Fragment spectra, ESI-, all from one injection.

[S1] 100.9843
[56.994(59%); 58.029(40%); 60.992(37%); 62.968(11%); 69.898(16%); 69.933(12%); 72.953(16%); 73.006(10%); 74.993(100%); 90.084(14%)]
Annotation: Neutral losses: C2H4 to 72.953, CO2 to 56.994. Observed at 708 s. CE 35.

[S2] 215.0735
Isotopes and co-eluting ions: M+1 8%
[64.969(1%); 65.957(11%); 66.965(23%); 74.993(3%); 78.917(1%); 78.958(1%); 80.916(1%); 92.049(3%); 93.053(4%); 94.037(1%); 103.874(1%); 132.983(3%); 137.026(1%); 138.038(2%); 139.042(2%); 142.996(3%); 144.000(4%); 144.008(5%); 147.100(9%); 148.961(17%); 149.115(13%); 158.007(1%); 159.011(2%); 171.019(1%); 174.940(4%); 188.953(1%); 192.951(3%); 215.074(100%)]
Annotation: Neutral losses: C4H8 to 159.011. Observed at 711 s. CE 35.

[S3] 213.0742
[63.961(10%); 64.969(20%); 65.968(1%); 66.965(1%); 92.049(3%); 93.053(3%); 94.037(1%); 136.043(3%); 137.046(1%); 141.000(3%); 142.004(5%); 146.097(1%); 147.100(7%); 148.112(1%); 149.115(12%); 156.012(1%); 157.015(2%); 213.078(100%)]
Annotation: Fragments with one fitting formula: 92.049 C6H6N-. The spectrum may be mixed. Observed at 712 s. CE 35.

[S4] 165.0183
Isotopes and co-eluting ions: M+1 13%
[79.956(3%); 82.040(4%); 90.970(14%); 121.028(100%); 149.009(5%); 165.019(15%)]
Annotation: Neutral losses: CO2 to 121.028. Candidate ion formulas, none certain: C8H5O4- (score 0.87, explains 49%). Top candidate: [M-H]- of C8H6O4. Observed at 713 s. CE 35.

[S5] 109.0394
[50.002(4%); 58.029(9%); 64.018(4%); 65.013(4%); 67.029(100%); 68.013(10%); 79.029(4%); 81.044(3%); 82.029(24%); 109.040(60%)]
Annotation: Neutral losses: HCN to 82.029, C2H2O to 67.029. Fragments with one fitting formula: 82.029 C4H4NO-, 68.013 C3H2NO-, 67.029 C3H3N2-. Observed at 713 s. CE 35.

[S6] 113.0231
[57.033(18%) [C3H5O- (loss of C2O2)]; 67.083(8%); 68.994(87%); 84.020(14%); 85.028(100%) [C4H5O2- (loss of CO)]; 95.024(14%); 113.023(20%) [C5H5O3- (precursor)]]
Annotation: Likely formula C5H6O3 ([M-H]-, ion C5H5O3-). Observed at 715 s. CE 35.
Structure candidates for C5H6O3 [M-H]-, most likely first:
  0.22 CC1=C(O)C(=O)CO1
  0.06 2-methyloxolane-3,4-dione, CC1OCC(=O)C1=O
  0.04 3-hydroxy-2H-pyran-5-one, O=C1C=C(O)COC1
  0.68 none of these

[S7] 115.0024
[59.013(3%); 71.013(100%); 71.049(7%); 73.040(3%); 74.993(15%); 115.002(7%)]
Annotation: Neutral losses: CO2 to 71.013. Fragments with one fitting formula: 71.013 C3H3O2-. Observed at 715 s. CE 35.

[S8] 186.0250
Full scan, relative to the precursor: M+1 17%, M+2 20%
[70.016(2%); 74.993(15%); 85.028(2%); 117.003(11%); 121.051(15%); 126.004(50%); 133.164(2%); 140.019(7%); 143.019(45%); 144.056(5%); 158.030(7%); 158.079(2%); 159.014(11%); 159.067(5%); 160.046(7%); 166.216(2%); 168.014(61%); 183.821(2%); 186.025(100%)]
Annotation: Neutral losses: HNCO to 143.019, CH2O2 to 140.019, C2H4O2 to 126.004. Observed at 718 s. CE 35.

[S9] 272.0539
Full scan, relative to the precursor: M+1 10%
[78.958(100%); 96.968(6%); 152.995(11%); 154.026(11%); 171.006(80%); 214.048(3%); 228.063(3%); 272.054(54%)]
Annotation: No confident match or formula. Observed at 720 s. CE 35.

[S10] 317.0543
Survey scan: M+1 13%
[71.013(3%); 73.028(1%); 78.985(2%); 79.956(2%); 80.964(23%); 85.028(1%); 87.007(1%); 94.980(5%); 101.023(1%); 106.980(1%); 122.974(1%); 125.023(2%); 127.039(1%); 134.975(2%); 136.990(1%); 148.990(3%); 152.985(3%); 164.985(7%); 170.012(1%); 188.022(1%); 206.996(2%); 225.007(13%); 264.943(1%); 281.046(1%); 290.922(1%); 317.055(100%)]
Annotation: Fragments with one fitting formula: 125.023 C6H5O3-, 71.013 C3H3O2-. Observed at 723 s. CE 35.

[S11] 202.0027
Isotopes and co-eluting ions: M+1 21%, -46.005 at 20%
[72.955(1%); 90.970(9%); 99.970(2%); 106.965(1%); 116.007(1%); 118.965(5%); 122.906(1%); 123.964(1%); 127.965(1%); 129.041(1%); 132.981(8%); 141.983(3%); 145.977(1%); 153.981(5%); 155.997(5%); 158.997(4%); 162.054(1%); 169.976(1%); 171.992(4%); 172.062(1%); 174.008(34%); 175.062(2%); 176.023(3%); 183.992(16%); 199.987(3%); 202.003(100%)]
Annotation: Neutral losses: HNCO to 158.997, CH2O2 to 155.997. Observed at 724 s. CE 35.

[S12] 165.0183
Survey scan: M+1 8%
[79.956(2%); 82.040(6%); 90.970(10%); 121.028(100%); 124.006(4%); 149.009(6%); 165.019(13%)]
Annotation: Neutral losses: CO2 to 121.028. Candidate ion formulas, none certain: C8H5O4- (score 0.87, explains 46%). Top candidate: [M-H]- of C8H6O4. Observed at 724 s. CE 35.

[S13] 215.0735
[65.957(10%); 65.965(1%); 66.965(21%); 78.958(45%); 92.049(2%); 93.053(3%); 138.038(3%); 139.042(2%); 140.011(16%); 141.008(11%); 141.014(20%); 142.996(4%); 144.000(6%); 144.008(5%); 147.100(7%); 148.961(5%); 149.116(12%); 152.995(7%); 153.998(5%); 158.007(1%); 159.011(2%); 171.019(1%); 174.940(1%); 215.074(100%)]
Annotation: Not annotated. The spectrum may be mixed. Observed at 733 s. CE 35.

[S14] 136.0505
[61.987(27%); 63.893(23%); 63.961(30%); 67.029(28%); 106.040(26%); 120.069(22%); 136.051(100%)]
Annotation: Ion formula probably C6H6N3O-. This scan alone may not settle the call. Observed at 733 s. CE 35.

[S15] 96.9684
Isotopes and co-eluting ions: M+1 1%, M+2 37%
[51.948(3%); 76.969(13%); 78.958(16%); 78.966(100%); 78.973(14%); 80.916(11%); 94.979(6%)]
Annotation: Reads as inorganic or metal-containing ion. Observed at 733 s. CE 35.

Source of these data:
Mass spectrometer: Q Exactive
Preparation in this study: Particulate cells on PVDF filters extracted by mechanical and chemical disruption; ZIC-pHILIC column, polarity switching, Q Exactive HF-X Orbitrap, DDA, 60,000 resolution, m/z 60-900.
Dose: 90 nM
Time: 96 hours
Latitude and longitude as deposited: 48.15 N, 123.01 W
Setting: Puget Sound seawater, 8 m depth, summer
Method: HILIC negative mode DDA
Treatment: 13C7,15N-labelled homarine
Material: marine particulate matter on filter
Dataset: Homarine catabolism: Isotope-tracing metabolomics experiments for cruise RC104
